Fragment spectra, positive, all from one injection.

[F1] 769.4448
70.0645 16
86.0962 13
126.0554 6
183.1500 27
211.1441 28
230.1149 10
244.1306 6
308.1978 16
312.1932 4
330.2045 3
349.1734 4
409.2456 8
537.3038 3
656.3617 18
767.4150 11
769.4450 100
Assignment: Low-mass fragments fit 86.0962 C5H12N+, 70.0645 C4H8N+. Often a marker: 86.0962 (leucine or isoleucine immonium), 70.0645 (proline immonium); isomers are possible. Formula: undetermined. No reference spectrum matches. tR 277 s.

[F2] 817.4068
70.0647 6 C4H8N+
131.0807 5 C5H11N2O2+
169.1352 5 C9H17N2O+
197.1284 3
215.1394 8
229.1548 8
275.1972 22
344.1826 5
464.2478 6
800.3795 10 C36H55N7NaO12+ loss of NH3
817.4044 100 precursor
Assignment: C36H58N8NaO12+; most likely C36H58N8O12 as [M+Na]+. No structure assigned. This ion alone may not settle the call. tR 352 s.

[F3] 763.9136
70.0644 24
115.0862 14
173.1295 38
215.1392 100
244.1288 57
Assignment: Low-mass fragments fit 115.0862 C5H11N2O+, 70.0644 C4H8N+. Often a marker: 70.0644 (proline immonium); isomers are possible. Formula: undetermined. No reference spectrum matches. tR 365 s.

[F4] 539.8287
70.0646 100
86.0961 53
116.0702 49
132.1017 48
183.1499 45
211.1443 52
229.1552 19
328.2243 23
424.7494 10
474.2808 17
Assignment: Low-mass fragments fit 116.0702 C5H10NO2+, 86.0961 C5H12N+, 70.0646 C4H8N+. Often a marker: 86.0961 (leucine or isoleucine immonium), 70.0646 (proline immonium); isomers are possible. Formula: undetermined. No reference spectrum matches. tR 370 s.

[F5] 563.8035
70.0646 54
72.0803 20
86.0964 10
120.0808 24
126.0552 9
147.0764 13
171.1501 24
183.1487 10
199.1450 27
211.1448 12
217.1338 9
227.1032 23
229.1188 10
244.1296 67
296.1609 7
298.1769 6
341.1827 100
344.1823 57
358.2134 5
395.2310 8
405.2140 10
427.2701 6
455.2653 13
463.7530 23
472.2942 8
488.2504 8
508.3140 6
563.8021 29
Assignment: Low-mass fragments fit 86.0964 C5H12N+, 72.0803 C4H10N+, 70.0646 C4H8N+. Often a marker: 70.0646 (proline immonium); isomers are possible. Formula: undetermined. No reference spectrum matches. tR 377 s.

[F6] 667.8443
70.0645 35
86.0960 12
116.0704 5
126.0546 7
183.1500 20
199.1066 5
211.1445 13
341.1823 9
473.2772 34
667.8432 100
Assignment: Low-mass fragments fit 116.0704 C5H10NO2+, 86.0960 C5H12N+, 70.0645 C4H8N+. Often a marker: 86.0960 (leucine or isoleucine immonium), 70.0645 (proline immonium); isomers are possible. Formula: undetermined. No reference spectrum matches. tR 400 s.

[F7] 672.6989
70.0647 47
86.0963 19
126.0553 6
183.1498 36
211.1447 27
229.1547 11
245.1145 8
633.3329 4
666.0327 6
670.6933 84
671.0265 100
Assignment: Low-mass fragments fit 86.0963 C5H12N+, 70.0647 C4H8N+. Often a marker: 86.0963 (leucine or isoleucine immonium), 70.0647 (proline immonium); isomers are possible. Formula: undetermined. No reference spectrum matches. tR 450 s.

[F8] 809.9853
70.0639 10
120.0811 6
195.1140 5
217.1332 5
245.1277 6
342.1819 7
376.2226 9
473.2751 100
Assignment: Low-mass fragments fit 120.0811 C8H10N+, 70.0639 C4H8N+. Formula: undetermined. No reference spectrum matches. tR 489 s.

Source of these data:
Organism or sample type: Burkholderia dolosa
Mass spectrometer: impact II
Sample metadata: extract: solid-phase extraction; strain: AU0645; medium: LB; time: 48 h
Data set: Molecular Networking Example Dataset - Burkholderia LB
Tags: Burkholderia, ornibactin
Accession: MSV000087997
